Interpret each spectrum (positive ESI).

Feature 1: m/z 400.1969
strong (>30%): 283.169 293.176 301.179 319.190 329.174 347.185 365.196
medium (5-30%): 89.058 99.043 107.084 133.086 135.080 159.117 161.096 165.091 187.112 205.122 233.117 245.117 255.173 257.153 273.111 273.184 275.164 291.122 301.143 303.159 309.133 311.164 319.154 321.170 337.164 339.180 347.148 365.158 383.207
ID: Ion C19H30NO8+, likely [M+NH4]+ of C19H26O8; structure open. RT = 365 s

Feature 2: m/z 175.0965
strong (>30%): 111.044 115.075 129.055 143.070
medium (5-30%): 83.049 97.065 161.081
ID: Likely Dimethyl adipate, COC(=O)CCCCC(=O)OC (C8H14O4, [M+H]+). Class: Fatty Acyls. Confidence 0.75. RT = 359 s.
Peak assignments: 161.081 C7H13O4+ loss of CH2 | 143.070 C7H11O3+ loss of CH4O | 129.055 C6H9O3+ loss of C2H6O | 115.075 C6H11O2+ (*CCCCC(=O)OC) | 111.044 C6H7O2+ loss of C2H8O2 | 97.065 C6H9O+ loss of C2H6O3 | 83.049 C5H7O+ loss of C3H8O3
Chance of each structure for C8H14O4 [M+H]+: 75% Dimethyl adipate, COC(=O)CCCCC(=O)OC | 25% other

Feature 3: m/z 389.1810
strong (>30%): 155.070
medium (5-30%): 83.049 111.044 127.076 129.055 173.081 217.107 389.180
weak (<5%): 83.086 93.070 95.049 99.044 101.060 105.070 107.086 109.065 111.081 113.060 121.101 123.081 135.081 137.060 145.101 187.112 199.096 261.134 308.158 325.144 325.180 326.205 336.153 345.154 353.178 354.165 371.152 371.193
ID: Tentatively 1,4,7,14,17-pentaoxacyclotricosane-8,13,18,23-tetrone, O=C1CCCCC(=O)OCCOC(=O)CCCCC(=O)OCCOCCO1 or a related isomer (C18H28O9, [M+H]+). Class: Carboxylic acids and derivatives. Confidence 0.51. RT = 351 s.
Peak assignments: 389.180 C18H29O9+ (precursor) | 345.154 C16H25O8+ loss of C2H4O | 217.107 C10H17O5+ | 173.081 C8H13O4+ | 155.070 C8H11O3+ | 129.055 C6H9O3+ | 127.076 C7H11O2+ | 111.044 C6H7O2+ | 83.049 C5H7O+
Chance of each structure: 12% 1,4,7,14,17-pentaoxacyclotricosane-8,13,18,23-tetrone, O=C1CCCCC(=O)OCCOC(=O)CCCCC(=O)OCCOCCO1 as [M+H]+ | 5% O=C(CCCCC(=O)OCCOC(=O)CCCCC(=O)OCCO)OCCO as [M+H-H2O]+ | 4% O=C(O)CCCCC(=O)OCCOCCOCCOC(=O)CCCCC(=O)O as [M+H-H2O]+ | 79% other

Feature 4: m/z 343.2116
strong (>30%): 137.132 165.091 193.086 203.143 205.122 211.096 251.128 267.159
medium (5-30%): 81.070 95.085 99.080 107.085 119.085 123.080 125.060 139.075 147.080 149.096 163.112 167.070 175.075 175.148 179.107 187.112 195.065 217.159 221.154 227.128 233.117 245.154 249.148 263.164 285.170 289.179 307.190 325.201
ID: Ion C18H31O6+, likely [M+H]+ of C18H30O6; structure open. Confidence 0.80. RT = 355 s.
Peak assignments: 325.201 C18H29O5+ loss of H2O | 307.190 C18H27O4+ loss of 2 H2O | 289.179 C18H25O3+ loss of 3 H2O | 285.170 C15H25O5+ loss of C3H6O | 267.159 C15H23O4+ loss of C3H8O2 | 263.164 C16H23O3+ loss of C2H8O3 | 249.148 C15H21O3+ loss of C3H10O3 | 245.154 C16H21O2+ loss of C2H10O4 | 227.128 C12H19O4+ | 221.154 C14H21O2+ | 217.159 C15H21O+ | 211.096 C11H15O4+ | 187.112 C13H15O+ | 179.107 C11H15O2+ | 175.148 C13H19+ | 175.075 C11H11O2+ | 167.070 C9H11O3+ | 165.091 C10H13O2+ | 163.112 C11H15O+ | 149.096 C10H13O+ | 147.080 C10H11O+ | 139.075 C8H11O2+ | 137.132 C10H17+ | 125.060 C7H9O2+ | 123.080 C8H11O+ | 119.085 C9H11+ | 107.085 C8H11+ | 99.080 C6H11O+ | 95.085 C7H11+ | 81.070 C6H9+

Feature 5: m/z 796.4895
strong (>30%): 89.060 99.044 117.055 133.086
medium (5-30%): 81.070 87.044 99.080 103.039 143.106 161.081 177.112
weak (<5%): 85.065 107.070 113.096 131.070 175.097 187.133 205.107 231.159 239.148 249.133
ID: Ion C35H74NO18+, likely [M+NH4]+ of C35H70O18; structure open. Confidence 0.71. RT = 369 s.
Peak assignments: 187.133 C10H19O3+ | 177.112 C8H17O4+ | 161.081 C7H13O4+ | 143.106 C8H15O2+ | 133.086 C6H13O3+ | 131.070 C6H11O3+ | 117.055 C5H9O3+ | 103.039 C4H7O3+ | 99.080 C6H11O+ | 99.044 C5H7O2+ | 89.060 C4H9O2+ | 87.044 C4H7O2+ | 81.070 C6H9+

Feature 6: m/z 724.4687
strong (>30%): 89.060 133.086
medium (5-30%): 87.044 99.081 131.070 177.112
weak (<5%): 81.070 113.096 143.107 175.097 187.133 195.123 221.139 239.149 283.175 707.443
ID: Best ion formula, uncertain: C32H70NO16+. Confidence 0.59. RT = 346 s.
Peak assignments: 707.443 C32H67O16+ loss of NH3 | 177.112 C8H17O4+ | 143.107 C8H15O2+ | 133.086 C6H13O3+ | 131.070 C6H11O3+ | 113.096 C7H13O+ | 99.081 C6H11O+ | 89.060 C4H9O2+ | 87.044 C4H7O2+ | 81.070 C6H9+
Chance of each structure for C32H66O16 [M+NH4]+: 11% OCCOCCOCCOCCOCCOCCOCCOCCCCOCCOCCOCCOCCOCCOCCOCCO (in silico) | 4% CCOCCOCCOCCOCCOCCOCCOCCOCCOCCOCCOCCOCCOCCOCCOCCO | 85% other

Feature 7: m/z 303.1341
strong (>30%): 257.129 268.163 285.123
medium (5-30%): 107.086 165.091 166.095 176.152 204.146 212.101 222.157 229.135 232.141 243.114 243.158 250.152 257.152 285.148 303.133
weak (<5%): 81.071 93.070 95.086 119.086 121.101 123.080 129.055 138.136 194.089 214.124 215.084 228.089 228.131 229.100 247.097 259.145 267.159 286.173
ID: Ion C16H19N2O4+, likely [M+H]+ of C16H18N2O4; structure open. This scan alone may not settle the call. Confidence 0.87. RT = 358 s.
Peak assignments: 303.133 C16H19N2O4+ (precursor) | 285.123 C16H17N2O3+ loss of H2O | 257.129 C15H17N2O2+ loss of CH2O2 | 243.114 C14H15N2O2+ loss of C2H4O2 | 229.135 C14H17N2O+ loss of C2H2O3 | 165.091 C10H13O2+ | 121.101 C9H13+ | 107.086 C8H11+
Chance of each structure for C16H18N2O4 [M+H]+: 9% C=CC1=C(C)C(=CC2=C(C)C(CCC(=O)O)C(=O)N2)NC1=O | 4% C=CC1=C(C)C(=O)NC1=CC1=C(C)C(CCC(=O)O)C(=O)N1 | 87% other

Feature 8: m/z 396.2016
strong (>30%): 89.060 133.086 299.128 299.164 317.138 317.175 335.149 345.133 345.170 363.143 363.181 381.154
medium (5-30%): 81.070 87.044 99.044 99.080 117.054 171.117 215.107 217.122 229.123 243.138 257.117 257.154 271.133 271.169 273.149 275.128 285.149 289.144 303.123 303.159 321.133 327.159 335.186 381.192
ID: Ion C20H30NO7+, likely [M+NH4]+ of C20H26O7; structure open. Confidence 0.84. RT = 358 s.
Peak assignments: 335.186 C19H27O5+ loss of CH3NO2 | 335.149 C18H23O6+ loss of C2H7NO | 321.133 C17H21O6+ loss of C3H9NO | 317.175 C19H25O4+ loss of CH5NO3 | 317.138 C18H21O5+ loss of C2H9NO2 | 303.159 C18H23O4+ loss of C2H7NO3 | 303.123 C17H19O5+ loss of C3H11NO2 | 299.164 C19H23O3+ loss of CH7NO4 | 299.128 C18H19O4+ loss of C2H11NO3 | 289.144 C17H21O4+ | 285.149 C18H21O3+ | 275.128 C16H19O4+ | 273.149 C17H21O3+ | 271.169 C18H23O2+ | 271.133 C17H19O3+ | 257.154 C17H21O2+ | 243.138 C16H19O2+ | 229.123 C15H17O2+ | 217.122 C14H17O2+ | 215.107 C14H15O2+ | 171.117 C13H15+ | 133.086 C6H13O3+ | 117.054 C5H9O3+ | 99.080 C6H11O+ | 99.044 C5H7O2+ | 89.060 C4H9O2+ | 87.044 C4H7O2+ | 81.070 C6H9+

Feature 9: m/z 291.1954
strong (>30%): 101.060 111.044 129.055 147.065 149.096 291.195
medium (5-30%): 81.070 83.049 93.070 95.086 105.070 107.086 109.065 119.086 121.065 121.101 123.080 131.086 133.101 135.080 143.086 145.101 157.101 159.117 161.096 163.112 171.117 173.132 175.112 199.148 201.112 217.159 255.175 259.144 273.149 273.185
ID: Ion formula C18H27O3+; adduct and structure open. Confidence 0.99. RT = 367 s.
Peak assignments: 291.195 C18H27O3+ (precursor) | 273.185 C18H25O2+ loss of H2O | 255.175 C18H23O+ loss of 2 H2O | 217.159 C15H21O+ loss of C3H6O2 | 199.148 C15H19+ loss of C3H8O3 | 175.112 C12H15O+ | 173.132 C13H17+ | 171.117 C13H15+ | 163.112 C11H15O+ | 161.096 C11H13O+ | 159.117 C12H15+ | 157.101 C12H13+ | 149.096 C10H13O+ | 145.101 C11H13+ | 143.086 C11H11+ | 135.080 C9H11O+ | 133.101 C10H13+ | 131.086 C10H11+ | 129.055 C6H9O3+ | 123.080 C8H11O+ | 121.101 C9H13+ | 121.065 C8H9O+ | 119.086 C9H11+ | 111.044 C6H7O2+ | 109.065 C7H9O+ | 107.086 C8H11+ | 105.070 C8H9+ | 101.060 C5H9O2+ | 95.086 C7H11+ | 93.070 C7H9+ | 83.049 C5H7O+ | 81.070 C6H9+

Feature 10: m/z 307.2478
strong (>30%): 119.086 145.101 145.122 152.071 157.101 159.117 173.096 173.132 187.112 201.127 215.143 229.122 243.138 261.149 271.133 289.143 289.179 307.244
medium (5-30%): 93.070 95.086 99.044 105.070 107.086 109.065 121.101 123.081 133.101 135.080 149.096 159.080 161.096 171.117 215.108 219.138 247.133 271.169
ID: Best ion formula, uncertain: C16H35O5+. This scan alone may not settle the call. RT = 369 s

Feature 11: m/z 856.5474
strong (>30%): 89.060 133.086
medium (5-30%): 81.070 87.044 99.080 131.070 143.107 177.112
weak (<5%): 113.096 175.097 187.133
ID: Best ion formula, uncertain: C38H82NO19+. Class: Organooxygen compounds. Confidence 0.66. RT = 364 s.
Peak assignments: 187.133 C10H19O3+ | 177.112 C8H17O4+ | 143.107 C8H15O2+ | 133.086 C6H13O3+ | 131.070 C6H11O3+ | 99.080 C6H11O+ | 89.060 C4H9O2+ | 87.044 C4H7O2+ | 81.070 C6H9+
Chance of each structure for C38H78O19 [M+NH4]+: 8% CCC(CO)(COCCOCCOCCOCCOCCOCCOCCOCCO)COCCOCCOCCOCCOCCOCCOCCOCCO (in silico) | 4% OCCOCCOCCOCCOCCOCCOCCOCCOCCCCOCCOCCOCCOCCOCCOCCOCCOCCOCCO | 88% other

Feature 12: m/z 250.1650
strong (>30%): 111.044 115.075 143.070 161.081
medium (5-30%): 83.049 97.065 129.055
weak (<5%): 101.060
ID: Ion C11H24NO5+, likely [M+NH4]+ of C11H20O5; structure open. Confidence 0.99. RT = 349 s.
Peak assignments: 161.081 C7H13O4+ loss of C4H11NO | 129.055 C6H9O3+ | 115.075 C6H11O2+ | 111.044 C6H7O2+ | 97.065 C6H9O+ | 83.049 C5H7O+
Chance of each structure for C11H20O5 [M+NH4]+: 11% 7-(4-hydroxybutoxy)-7-oxoheptanoic acid, O=C(O)CCCCCC(=O)OCCCCO | 8% 6-O-(4-hydroxybutyl) 1-O-methyl hexanedioate, COC(=O)CCCCC(=O)OCCCCO | 81% other

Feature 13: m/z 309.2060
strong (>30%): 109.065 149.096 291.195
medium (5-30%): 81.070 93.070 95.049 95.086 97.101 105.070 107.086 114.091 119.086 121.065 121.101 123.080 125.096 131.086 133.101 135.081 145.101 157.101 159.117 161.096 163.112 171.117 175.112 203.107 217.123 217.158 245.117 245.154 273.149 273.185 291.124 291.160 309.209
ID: Tentatively 16-B1-PhytoP (LMFA02030004), CCC(O)C=CC1=C(CCCCCCCC(=O)O)C(=O)CC1 or a related isomer (C18H28O4, [M+H]+). Confidence 0.53. RT = 367 s.
Peak assignments: 309.209 C18H29O4+ (precursor) | 291.195 C18H27O3+ loss of H2O | 273.185 C18H25O2+ loss of 2 H2O | 245.154 C16H21O2+ loss of C2H8O2 | 217.158 C15H21O+ loss of C3H8O3 | 175.112 C12H15O+ | 163.112 C11H15O+ | 161.096 C11H13O+ | 159.117 C12H15+ | 157.101 C12H13+ | 149.096 C10H13O+ | 145.101 C11H13+ | 135.081 C9H11O+ | 133.101 C10H13+ | 131.086 C10H11+ | 125.096 C8H13O+ | 123.080 C8H11O+ | 121.101 C9H13+ | 121.065 C8H9O+ | 119.086 C9H11+ | 109.065 C7H9O+ | 107.086 C8H11+ | 105.070 C8H9+ | 97.101 C7H13+ | 95.086 C7H11+ | 95.049 C6H7O+ | 93.070 C7H9+ | 81.070 C6H9+

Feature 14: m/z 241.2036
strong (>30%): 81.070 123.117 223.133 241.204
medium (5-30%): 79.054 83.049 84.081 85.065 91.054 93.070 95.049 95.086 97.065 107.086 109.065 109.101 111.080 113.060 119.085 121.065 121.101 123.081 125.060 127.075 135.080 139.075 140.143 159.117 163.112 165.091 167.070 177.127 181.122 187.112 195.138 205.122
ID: Low-mass fragments fit 140.143 C9H18N+, 84.081 C5H10N+. Formula: undetermined. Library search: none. RT = 361 s

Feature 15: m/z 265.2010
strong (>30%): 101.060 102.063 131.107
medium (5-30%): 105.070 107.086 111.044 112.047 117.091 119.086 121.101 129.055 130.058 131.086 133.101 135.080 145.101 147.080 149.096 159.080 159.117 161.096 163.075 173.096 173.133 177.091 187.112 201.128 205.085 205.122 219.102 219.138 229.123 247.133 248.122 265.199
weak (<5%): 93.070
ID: Best ion formula, uncertain: C13H29O5+. This spectrum alone may not be enough to confirm it. Confidence 0.57. RT = 356 s.
Peak assignments: 265.199 C13H29O5+ (precursor) | 149.096 C10H13O+ | 145.101 C11H13+ | 135.080 C9H11O+ | 133.101 C10H13+ | 131.107 C7H15O2+ | 131.086 C10H11+ | 129.055 C6H9O3+ | 121.101 C9H13+ | 119.086 C9H11+ | 117.091 C6H13O2+ | 111.044 C6H7O2+ | 107.086 C8H11+ | 105.070 C8H9+ | 101.060 C5H9O2+ | 93.070 C7H9+
Chance of each structure for C13H28O5 [M+H]+: 12% 1-[2-[2-(2-butoxyethoxy)ethoxy]ethoxy]propan-2-ol, CCCCOCCOCCOCCOCC(C)O | 3% 3-[2-[2-(2-butoxyethoxy)ethoxy]ethoxy]propan-1-ol, CCCCOCCOCCOCCOCCCO (in silico) | 85% other

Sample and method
Source given for the study: environmental samples
Mass spectrometer: Q Exactive
Preparation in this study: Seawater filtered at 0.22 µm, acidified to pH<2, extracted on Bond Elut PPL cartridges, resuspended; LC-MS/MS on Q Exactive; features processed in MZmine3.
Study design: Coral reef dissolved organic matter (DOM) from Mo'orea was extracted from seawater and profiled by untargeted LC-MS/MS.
Setting: coral reef, Mo'orea
Method: Q Exactive LC-MS/MS, PPL extract
Material: seawater DOM (PPL extract)
Title: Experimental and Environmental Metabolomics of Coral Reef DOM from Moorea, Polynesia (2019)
